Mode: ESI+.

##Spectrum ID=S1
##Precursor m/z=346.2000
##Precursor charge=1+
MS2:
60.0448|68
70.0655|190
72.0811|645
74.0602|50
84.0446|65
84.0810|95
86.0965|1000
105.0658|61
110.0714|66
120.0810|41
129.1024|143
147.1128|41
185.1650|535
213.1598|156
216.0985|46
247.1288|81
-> Fragments with one fitting formula: 110.0714 C5H8N3+, 105.0658 C3H9N2O2+, 86.0965 C5H12N+, 84.0810 C5H10N+, 84.0446 C4H6NO+, 74.0602 C3H8NO+, 72.0811 C4H10N+, 70.0655 C4H8N+, 60.0448 C2H6NO+. Possible markers: 86.0965 (leucine or isoleucine immonium), 70.0655 (proline immonium). No formula scored well. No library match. Eluted at 0.6 min.

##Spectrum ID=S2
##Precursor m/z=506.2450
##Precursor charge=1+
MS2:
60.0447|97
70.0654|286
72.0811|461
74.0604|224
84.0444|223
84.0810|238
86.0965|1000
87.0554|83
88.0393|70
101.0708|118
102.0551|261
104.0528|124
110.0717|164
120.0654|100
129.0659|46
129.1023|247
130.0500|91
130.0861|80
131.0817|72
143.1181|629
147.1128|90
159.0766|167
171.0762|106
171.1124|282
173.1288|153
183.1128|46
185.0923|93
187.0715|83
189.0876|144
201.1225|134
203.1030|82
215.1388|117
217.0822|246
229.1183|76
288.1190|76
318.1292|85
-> Ion formula probably C20H36N5O10+. Confidence 0.65. Eluted at 0.6 min.
Peaks: 318.1292 = C12H20N3O7+; 288.1190 = C11H18N3O6+; 229.1183 = C10H17N2O4+; 217.0822 = C8H13N2O5+; 215.1388 = C10H19N2O3+; 203.1030 = C8H15N2O4+; 189.0876 = C7H13N2O4+; 187.0715 = C7H11N2O4+; 185.0923 = C8H13N2O3+; 183.1128 = C9H15N2O2+; 173.1288 = C8H17N2O2+; 171.1124 = C8H15N2O2+; 171.0762 = C7H11N2O3+; 159.0766 = C6H11N2O3+; 147.1128 = C6H15N2O2+; 143.1181 = C7H15N2O+; 131.0817 = C5H11N2O2+; 130.0861 = C6H12NO2+; 130.0500 = C5H8NO3+; 129.0659 = C5H9N2O2+; 120.0654 = C4H10NO3+; 110.0717 = C5H8N3+; 102.0551 = C4H8NO2+; 101.0708 = C4H9N2O+; 88.0393 = C3H6NO2+; 87.0554 = C3H7N2O+; 86.0965 = C5H12N+; 84.0810 = C5H10N+; 84.0444 = C4H6NO+; 74.0604 = C3H8NO+; 72.0811 = C4H10N+; 70.0654 = C4H8N+; 60.0447 = C2H6NO+

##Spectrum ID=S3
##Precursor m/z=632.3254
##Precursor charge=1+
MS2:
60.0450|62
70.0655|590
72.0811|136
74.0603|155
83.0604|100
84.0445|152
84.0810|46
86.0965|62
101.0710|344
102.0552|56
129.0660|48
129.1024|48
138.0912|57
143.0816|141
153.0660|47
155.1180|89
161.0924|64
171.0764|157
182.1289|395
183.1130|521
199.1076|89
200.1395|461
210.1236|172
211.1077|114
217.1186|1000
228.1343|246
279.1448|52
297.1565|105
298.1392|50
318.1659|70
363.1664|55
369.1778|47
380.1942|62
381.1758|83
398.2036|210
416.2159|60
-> C26H46N7O11+; most likely C26H45N7O11 as [M+H]+. No structure assigned. Confidence 0.86. Eluted at 0.6 min.
Peaks: 369.1778 = C16H25N4O6+; 318.1659 = C13H24N3O6+; 298.1392 = C13H20N3O5+; 297.1565 = C13H21N4O4+; 228.1343 = C10H18N3O3+; 217.1186 = C9H17N2O4+; 211.1077 = C10H15N2O3+; 210.1236 = C10H16N3O2+; 200.1395 = C9H18N3O2+; 199.1076 = C9H15N2O3+; 183.1130 = C9H15N2O2+; 182.1289 = C9H16N3O+; 171.0764 = C7H11N2O3+; 161.0924 = C6H13N2O3+; 155.1180 = C8H15N2O+; 153.0660 = C7H9N2O2+; 143.0816 = C6H11N2O2+; 138.0912 = C8H12NO+; 129.0660 = C5H9N2O2+; 102.0552 = C4H8NO2+; 101.0710 = C4H9N2O+; 86.0965 = C5H12N+; 84.0810 = C5H10N+; 84.0445 = C4H6NO+; 83.0604 = C4H7N2+; 74.0603 = C3H8NO+; 72.0811 = C4H10N+; 70.0655 = C4H8N+; 60.0450 = C2H6NO+
Candidates for C26H45N7O11 [M+H]+, with the chance of each: CC(C)C(NC(=O)C(N)CCC(N)=O)C(=O)NC(CO)C(=O)NC(C(=O)N1CCCC1C(=O)NC(C(=O)O)C(C)O)C(C)O (in silico), p=15%; none of these, p=85%

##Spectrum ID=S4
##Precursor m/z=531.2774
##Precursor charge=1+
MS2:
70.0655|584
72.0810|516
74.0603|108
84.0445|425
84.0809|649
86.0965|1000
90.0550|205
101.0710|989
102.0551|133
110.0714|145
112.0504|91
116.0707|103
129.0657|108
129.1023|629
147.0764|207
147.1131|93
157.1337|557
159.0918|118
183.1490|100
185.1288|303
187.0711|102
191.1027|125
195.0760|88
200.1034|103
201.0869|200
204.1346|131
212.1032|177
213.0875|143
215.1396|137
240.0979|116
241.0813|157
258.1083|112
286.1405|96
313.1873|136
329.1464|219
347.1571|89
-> Ion formula probably C22H39N6O9+. This spectrum alone may not be enough to confirm it. Confidence 0.73. Eluted at 0.6 min.
Peaks: 347.1571 = C13H23N4O7+; 329.1464 = C13H21N4O6+; 313.1873 = C14H25N4O4+; 286.1405 = C12H20N3O5+; 258.1083 = C10H16N3O5+; 241.0813 = C10H13N2O5+; 240.0979 = C10H14N3O4+; 215.1396 = C10H19N2O3+; 212.1032 = C9H14N3O3+; 204.1346 = C8H18N3O3+; 201.0869 = C8H13N2O4+; 200.1034 = C8H14N3O3+; 195.0760 = C9H11N2O3+; 191.1027 = C7H15N2O4+; 187.0711 = C7H11N2O4+; 185.1288 = C9H17N2O2+; 183.1490 = C10H19N2O+; 159.0918 = C10H11N2+; 157.1337 = C8H17N2O+; 147.1131 = C6H15N2O2+; 147.0764 = C5H11N2O3+; 129.0657 = C5H9N2O2+; 116.0707 = C5H10NO2+; 112.0504 = C4H6N3O+; 110.0714 = C5H8N3+; 102.0551 = C4H8NO2+; 101.0710 = C4H9N2O+; 90.0550 = C3H8NO2+; 86.0965 = C5H12N+; 84.0809 = C5H10N+; 84.0445 = C4H6NO+; 74.0603 = C3H8NO+; 72.0810 = C4H10N+; 70.0655 = C4H8N+

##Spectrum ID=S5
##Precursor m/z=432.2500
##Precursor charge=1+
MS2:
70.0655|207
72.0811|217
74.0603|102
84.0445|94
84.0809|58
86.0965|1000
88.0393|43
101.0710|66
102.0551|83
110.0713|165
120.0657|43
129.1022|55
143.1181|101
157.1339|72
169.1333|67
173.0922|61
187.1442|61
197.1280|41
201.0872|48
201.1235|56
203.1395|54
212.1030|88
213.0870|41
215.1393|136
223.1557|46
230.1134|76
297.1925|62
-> Fragments with one fitting formula: 173.0922 C7H13N2O3+, 157.1339 C8H17N2O+, 143.1181 C7H15N2O+, 110.0713 C5H8N3+, 102.0551 C4H8NO2+, 101.0710 C4H9N2O+, 86.0965 C5H12N+, 84.0809 C5H10N+, 84.0445 C4H6NO+, 74.0603 C3H8NO+, 72.0811 C4H10N+, 70.0655 C4H8N+. Possible markers: 110.0713 (histidine immonium), 86.0965 (leucine or isoleucine immonium), 70.0655 (proline immonium). No formula scored well. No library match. Eluted at 0.6 min.

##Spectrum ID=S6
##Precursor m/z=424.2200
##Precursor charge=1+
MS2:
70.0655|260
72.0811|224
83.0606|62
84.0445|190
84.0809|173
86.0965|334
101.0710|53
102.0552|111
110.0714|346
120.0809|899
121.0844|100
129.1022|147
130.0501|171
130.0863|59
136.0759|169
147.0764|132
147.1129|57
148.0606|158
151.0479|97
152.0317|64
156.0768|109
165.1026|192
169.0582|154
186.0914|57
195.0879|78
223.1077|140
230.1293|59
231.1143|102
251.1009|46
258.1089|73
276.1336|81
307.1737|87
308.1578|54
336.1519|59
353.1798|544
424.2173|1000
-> Fragments with one fitting formula: 165.1026 C9H13N2O+, 156.0768 C6H10N3O2+, 148.0606 C5H10NO4+, 147.1129 C6H15N2O2+, 147.0764 C5H11N2O3+, 136.0759 C8H10NO+, 130.0863 C6H12NO2+, 130.0501 C5H8NO3+, 120.0809 C8H10N+, 110.0714 C5H8N3+, 102.0552 C4H8NO2+, 101.0710 C4H9N2O+, 86.0965 C5H12N+, 84.0809 C5H10N+, 84.0445 C4H6NO+, 83.0606 C4H7N2+, 72.0811 C4H10N+, 70.0655 C4H8N+. Possible markers: 136.0759 (tyrosine immonium), 120.0809 (phenylalanine immonium), 110.0714 (histidine immonium). No formula scored well. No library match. Eluted at 0.6 min.

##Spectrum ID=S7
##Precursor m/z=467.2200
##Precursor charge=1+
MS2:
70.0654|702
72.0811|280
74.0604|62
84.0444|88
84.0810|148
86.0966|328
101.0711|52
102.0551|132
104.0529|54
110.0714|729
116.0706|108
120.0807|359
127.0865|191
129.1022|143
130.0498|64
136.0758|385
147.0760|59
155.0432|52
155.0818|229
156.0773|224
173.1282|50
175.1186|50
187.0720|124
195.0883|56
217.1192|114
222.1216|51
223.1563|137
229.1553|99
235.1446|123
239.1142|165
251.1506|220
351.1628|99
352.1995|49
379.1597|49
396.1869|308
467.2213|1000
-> Ion formula probably C18H32N6NaO7+. This ion alone may not settle the call. Confidence 0.55. Eluted at 0.6 min.
Peaks: 467.2213 = C18H32N6NaO7+ (precursor); 352.1995 = C16H26N5O4+; 251.1506 = C12H19N4O2+; 239.1142 = C10H15N4O3+; 235.1446 = C13H19N2O2+; 229.1553 = C11H21N2O3+; 223.1563 = C11H19N4O+; 222.1216 = C9H17N3NaO2+; 195.0883 = C8H11N4O2+; 175.1186 = C6H15N4O2+; 173.1282 = C8H17N2O2+; 156.0773 = C6H10N3O2+; 155.0818 = C7H11N2O2+; 155.0432 = C4H8N2NaO3+; 147.0760 = C5H11N2O3+; 136.0758 = C8H10NO+; 130.0498 = C5H8NO3+; 127.0865 = C6H11N2O+; 120.0807 = C8H10N+; 116.0706 = C5H10NO2+; 110.0714 = C5H8N3+; 102.0551 = C4H8NO2+; 101.0711 = C4H9N2O+; 86.0966 = C5H12N+; 84.0810 = C5H10N+; 84.0444 = C4H6NO+; 74.0604 = C3H8NO+; 72.0811 = C4H10N+; 70.0654 = C4H8N+

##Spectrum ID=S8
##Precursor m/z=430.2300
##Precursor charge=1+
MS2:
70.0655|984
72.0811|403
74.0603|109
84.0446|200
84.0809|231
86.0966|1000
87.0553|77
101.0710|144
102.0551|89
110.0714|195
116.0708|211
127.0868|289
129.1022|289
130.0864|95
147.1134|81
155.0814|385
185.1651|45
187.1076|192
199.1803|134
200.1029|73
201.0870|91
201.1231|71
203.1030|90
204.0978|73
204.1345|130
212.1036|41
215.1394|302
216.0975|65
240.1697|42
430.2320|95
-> Ion formula probably C18H32N5O7+. Confidence 0.69. Eluted at 0.6 min.
Peaks: 430.2320 = C18H32N5O7+ (precursor); 240.1697 = C12H22N3O2+; 216.0975 = C8H14N3O4+; 215.1394 = C10H19N2O3+; 212.1036 = C9H14N3O3+; 204.1345 = C8H18N3O3+; 204.0978 = C7H14N3O4+; 203.1030 = C8H15N2O4+; 201.1231 = C9H17N2O3+; 201.0870 = C8H13N2O4+; 200.1029 = C8H14N3O3+; 199.1803 = C11H23N2O+; 187.1076 = C8H15N2O3+; 185.1651 = C10H21N2O+; 155.0814 = C7H11N2O2+; 147.1134 = C6H15N2O2+; 130.0864 = C6H12NO2+; 127.0868 = C6H11N2O+; 116.0708 = C5H10NO2+; 110.0714 = C5H8N3+; 102.0551 = C4H8NO2+; 101.0710 = C4H9N2O+; 87.0553 = C3H7N2O+; 86.0966 = C5H12N+; 84.0809 = C5H10N+; 84.0446 = C4H6NO+; 74.0603 = C3H8NO+; 72.0811 = C4H10N+; 70.0655 = C4H8N+

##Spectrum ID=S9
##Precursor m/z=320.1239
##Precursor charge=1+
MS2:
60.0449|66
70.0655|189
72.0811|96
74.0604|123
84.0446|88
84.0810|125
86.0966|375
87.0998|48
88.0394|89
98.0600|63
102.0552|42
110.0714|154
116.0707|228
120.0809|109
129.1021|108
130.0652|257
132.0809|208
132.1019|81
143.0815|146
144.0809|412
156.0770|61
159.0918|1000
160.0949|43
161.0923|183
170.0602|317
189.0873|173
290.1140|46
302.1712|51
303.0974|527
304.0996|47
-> [M+H]+ of C15H17N3O5; probably Tryptophyl-Aspartate, NC(Cc1c[nH]c2ccccc12)C(=O)NC(CC(=O)O)C(=O)O or a near isomer. Likely class: Carboxylic acids and derivatives. Confidence 0.72. Eluted at 0.6 min.
Peaks: 303.0974 = C15H15N2O5+; 290.1140 = C14H16N3O4+; 189.0873 = C7H13N2O4+; 170.0602 = C11H8NO+; 161.0923 = C6H13N2O3+; 159.0918 = C10H11N2+; 156.0770 = C6H10N3O2+; 144.0809 = C10H10N+; 143.0815 = C6H11N2O2+; 132.0809 = C9H10N+; 130.0652 = C9H8N+; 120.0809 = C8H10N+; 116.0707 = C5H10NO2+; 110.0714 = C5H8N3+; 102.0552 = C4H8NO2+; 98.0600 = C5H8NO+; 88.0394 = C3H6NO2+; 86.0966 = C5H12N+; 84.0810 = C5H10N+; 84.0446 = C4H6NO+; 74.0604 = C3H8NO+; 72.0811 = C4H10N+; 70.0655 = C4H8N+; 60.0449 = C2H6NO+
Candidates for C15H17N3O5 [M+H]+, with the chance of each: Tryptophyl-Aspartate, NC(Cc1c[nH]c2ccccc12)C(=O)NC(CC(=O)O)C(=O)O, p=72%; none of these, p=28%

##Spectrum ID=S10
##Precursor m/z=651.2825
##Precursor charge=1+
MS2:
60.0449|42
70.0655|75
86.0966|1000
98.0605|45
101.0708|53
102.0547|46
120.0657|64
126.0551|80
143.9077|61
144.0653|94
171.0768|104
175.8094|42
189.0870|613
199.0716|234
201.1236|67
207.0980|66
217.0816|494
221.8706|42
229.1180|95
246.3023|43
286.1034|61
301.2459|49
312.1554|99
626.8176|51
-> Fragments with one fitting formula: 171.0768 C7H11N2O3+, 144.0653 C6H10NO3+, 126.0551 C6H8NO2+, 120.0657 C4H10NO3+, 101.0708 C4H9N2O+, 86.0966 C5H12N+, 70.0655 C4H8N+. Possible markers: 86.0966 (leucine or isoleucine immonium). No formula scored well. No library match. Eluted at 0.6 min.

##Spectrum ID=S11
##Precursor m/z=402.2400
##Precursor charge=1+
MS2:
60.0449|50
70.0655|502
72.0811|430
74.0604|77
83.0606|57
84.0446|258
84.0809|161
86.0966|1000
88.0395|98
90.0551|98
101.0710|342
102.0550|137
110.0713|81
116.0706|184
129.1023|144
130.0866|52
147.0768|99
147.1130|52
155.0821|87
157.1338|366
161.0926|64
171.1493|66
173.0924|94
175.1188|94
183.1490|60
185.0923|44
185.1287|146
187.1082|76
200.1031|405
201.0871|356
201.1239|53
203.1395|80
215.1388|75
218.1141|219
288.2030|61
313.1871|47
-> Fragments with one fitting formula: 173.0924 C7H13N2O3+, 171.1493 C9H19N2O+, 161.0926 C6H13N2O3+, 157.1338 C8H17N2O+, 147.1130 C6H15N2O2+, 147.0768 C5H11N2O3+, 130.0866 C6H12NO2+, 116.0706 C5H10NO2+, 110.0713 C5H8N3+, 102.0550 C4H8NO2+, 101.0710 C4H9N2O+, 90.0551 C3H8NO2+, 88.0395 C3H6NO2+, 86.0966 C5H12N+, 84.0809 C5H10N+, 84.0446 C4H6NO+, 83.0606 C4H7N2+, 74.0604 C3H8NO+, 72.0811 C4H10N+, 70.0655 C4H8N+, 60.0449 C2H6NO+. Possible markers: 86.0966 (leucine or isoleucine immonium), 84.0809 (lysine or pipecolate immonium), 84.0446 (glutamate or glutamine fragment). No formula scored well. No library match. Eluted at 0.6 min.

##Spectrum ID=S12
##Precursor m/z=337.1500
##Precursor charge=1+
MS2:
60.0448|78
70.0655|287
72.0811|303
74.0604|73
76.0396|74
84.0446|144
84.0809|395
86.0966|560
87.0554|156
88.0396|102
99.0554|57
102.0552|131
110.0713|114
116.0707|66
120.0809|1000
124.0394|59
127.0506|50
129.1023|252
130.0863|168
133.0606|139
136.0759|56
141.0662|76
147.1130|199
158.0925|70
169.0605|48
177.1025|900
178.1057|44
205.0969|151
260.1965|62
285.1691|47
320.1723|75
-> [M+H]+ of C15H20N4O5; a weak lead is NCC(=O)NC(Cc1ccccc1)C(=O)NCC(=O)NCC(=O)O or something close to it. Confidence 0.50. Eluted at 0.6 min.
Peaks: 205.0969 = C11H13N2O2+; 177.1025 = C10H13N2O+; 169.0605 = C7H9N2O3+; 158.0925 = C6H12N3O2+; 147.1130 = C6H15N2O2+; 141.0662 = C6H9N2O2+; 136.0759 = C8H10NO+; 133.0606 = C4H9N2O3+; 130.0863 = C6H12NO2+; 127.0506 = C5H7N2O2+; 124.0394 = C6H6NO2+; 120.0809 = C8H10N+; 116.0707 = C5H10NO2+; 110.0713 = C5H8N3+; 102.0552 = C4H8NO2+; 99.0554 = C4H7N2O+; 88.0396 = C3H6NO2+; 87.0554 = C3H7N2O+; 86.0966 = C5H12N+; 84.0809 = C5H10N+; 84.0446 = C4H6NO+; 76.0396 = C2H6NO2+; 74.0604 = C3H8NO+; 72.0811 = C4H10N+; 70.0655 = C4H8N+; 60.0448 = C2H6NO+
Candidates for C15H20N4O5 [M+H]+, with the chance of each: NCC(=O)NC(Cc1ccccc1)C(=O)NCC(=O)NCC(=O)O, p=50%; none of these, p=50%

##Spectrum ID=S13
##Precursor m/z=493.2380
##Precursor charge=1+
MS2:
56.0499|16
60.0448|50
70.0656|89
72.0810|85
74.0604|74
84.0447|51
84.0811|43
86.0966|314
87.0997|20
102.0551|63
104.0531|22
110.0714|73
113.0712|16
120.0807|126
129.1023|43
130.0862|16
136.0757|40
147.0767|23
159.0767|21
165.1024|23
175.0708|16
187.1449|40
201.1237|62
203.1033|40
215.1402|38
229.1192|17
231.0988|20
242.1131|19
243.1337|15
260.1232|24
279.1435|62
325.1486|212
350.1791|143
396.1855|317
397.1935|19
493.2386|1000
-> C20H34N6NaO7+; most likely C20H34N6O7 as [M+Na]+. No structure assigned. Likely class: Polypeptides. This scan alone may not settle the call. Confidence 0.84. Eluted at 0.6 min.
Peaks: 493.2386 = C20H34N6NaO7+ (precursor); 396.1855 = C15H27N5NaO6+; 350.1791 = C14H25N5NaO4+; 325.1486 = C12H22N4NaO5+; 242.1131 = C10H16N3O4+; 215.1402 = C13H20NaO+; 201.1237 = C9H17N2O3+; 165.1024 = C9H13N2O+; 159.0767 = C6H11N2O3+; 147.0767 = C5H11N2O3+; 136.0757 = C8H10NO+; 130.0862 = C6H12NO2+; 120.0807 = C8H10N+; 113.0712 = C5H9N2O+; 110.0714 = C5H8N3+; 102.0551 = C4H8NO2+; 86.0966 = C5H12N+; 84.0811 = C5H10N+; 84.0447 = C4H6NO+; 74.0604 = C3H8NO+; 72.0810 = C4H10N+; 70.0656 = C4H8N+; 60.0448 = C2H6NO+; 56.0499 = C3H6N+

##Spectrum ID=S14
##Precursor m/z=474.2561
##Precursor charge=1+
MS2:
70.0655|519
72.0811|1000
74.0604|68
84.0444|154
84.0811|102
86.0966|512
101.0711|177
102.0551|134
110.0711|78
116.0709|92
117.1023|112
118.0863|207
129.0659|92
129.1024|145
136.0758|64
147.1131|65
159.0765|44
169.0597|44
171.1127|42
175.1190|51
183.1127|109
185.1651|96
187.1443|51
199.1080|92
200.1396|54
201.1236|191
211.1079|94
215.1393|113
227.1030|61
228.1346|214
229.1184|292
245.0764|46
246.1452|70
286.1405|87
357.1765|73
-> C20H36N5O8+; most likely C20H35N5O8 as [M+H]+. No structure assigned. This scan alone may not settle the call. Confidence 0.71. Eluted at 0.7 min.
Peaks: 357.1765 = C15H25N4O6+; 286.1405 = C12H20N3O5+; 246.1452 = C10H20N3O4+; 245.0764 = C9H13N2O6+; 229.1184 = C10H17N2O4+; 228.1346 = C10H18N3O3+; 227.1030 = C10H15N2O4+; 215.1393 = C10H19N2O3+; 211.1079 = C10H15N2O3+; 201.1236 = C9H17N2O3+; 200.1396 = C9H18N3O2+; 199.1080 = C9H15N2O3+; 187.1443 = C9H19N2O2+; 185.1651 = C10H21N2O+; 183.1127 = C9H15N2O2+; 175.1190 = C6H15N4O2+; 171.1127 = C8H15N2O2+; 159.0765 = C6H11N2O3+; 147.1131 = C6H15N2O2+; 136.0758 = C8H10NO+; 129.0659 = C5H9N2O2+; 118.0863 = C5H12NO2+; 117.1023 = C5H13N2O+; 116.0709 = C5H10NO2+; 110.0711 = C5H8N3+; 102.0551 = C4H8NO2+; 101.0711 = C4H9N2O+; 86.0966 = C5H12N+; 84.0811 = C5H10N+; 84.0444 = C4H6NO+; 74.0604 = C3H8NO+; 72.0811 = C4H10N+; 70.0655 = C4H8N+

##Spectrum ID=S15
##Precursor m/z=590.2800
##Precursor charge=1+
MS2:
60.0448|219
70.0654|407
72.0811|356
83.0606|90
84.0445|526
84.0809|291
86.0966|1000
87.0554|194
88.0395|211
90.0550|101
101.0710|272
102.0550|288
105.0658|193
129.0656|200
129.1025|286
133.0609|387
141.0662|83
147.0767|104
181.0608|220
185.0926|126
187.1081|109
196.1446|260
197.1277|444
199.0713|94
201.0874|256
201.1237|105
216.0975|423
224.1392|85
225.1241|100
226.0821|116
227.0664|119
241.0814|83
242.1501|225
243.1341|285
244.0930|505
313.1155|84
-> Fragments with one fitting formula: 147.0767 C5H11N2O3+, 141.0662 C6H9N2O2+, 129.0656 C5H9N2O2+, 105.0658 C3H9N2O2+, 102.0550 C4H8NO2+, 101.0710 C4H9N2O+, 90.0550 C3H8NO2+, 88.0395 C3H6NO2+, 87.0554 C3H7N2O+, 86.0966 C5H12N+, 84.0809 C5H10N+, 84.0445 C4H6NO+, 83.0606 C4H7N2+, 72.0811 C4H10N+, 70.0654 C4H8N+, 60.0448 C2H6NO+. Possible markers: 86.0966 (leucine or isoleucine immonium), 84.0809 (lysine or pipecolate immonium), 84.0445 (glutamate or glutamine fragment). No formula scored well. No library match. Eluted at 0.7 min.

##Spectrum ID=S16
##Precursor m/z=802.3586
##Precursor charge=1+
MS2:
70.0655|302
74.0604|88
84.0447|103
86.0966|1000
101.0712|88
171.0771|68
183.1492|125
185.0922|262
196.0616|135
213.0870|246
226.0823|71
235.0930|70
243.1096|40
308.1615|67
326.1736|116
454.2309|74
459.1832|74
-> C32H52N9O15+; most likely C32H51N9O15 as [M+H]+. No structure assigned. Confidence 0.75. Eluted at 0.7 min.
Peaks: 226.0823 = C9H12N3O4+; 213.0870 = C9H13N2O4+; 196.0616 = C10H6N5+; 185.0922 = C8H13N2O3+; 183.1492 = C10H19N2O+; 171.0771 = C7H11N2O3+; 101.0712 = C4H9N2O+; 86.0966 = C5H12N+; 84.0447 = C4H6NO+; 74.0604 = C3H8NO+; 70.0655 = C4H8N+
Candidates for C32H51N9O15 [M+H]+, with the chance of each: CCC(C)C(NC(=O)C1CCCN1C(=O)C(N)CC(=O)O)C(=O)NC(CCC(N)=O)C(=O)NC(CC(N)=O)C(=O)NC(C(=O)NC(CC(=O)O)C(=O)O)C(C)O (in silico), p=17%; none of these, p=83%

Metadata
Organism: Mus musculus
MS platform: Q Exactive
Run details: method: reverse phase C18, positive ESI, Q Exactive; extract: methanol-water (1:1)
Project: ABX 3D Mouse Plates 1-16
MassIVE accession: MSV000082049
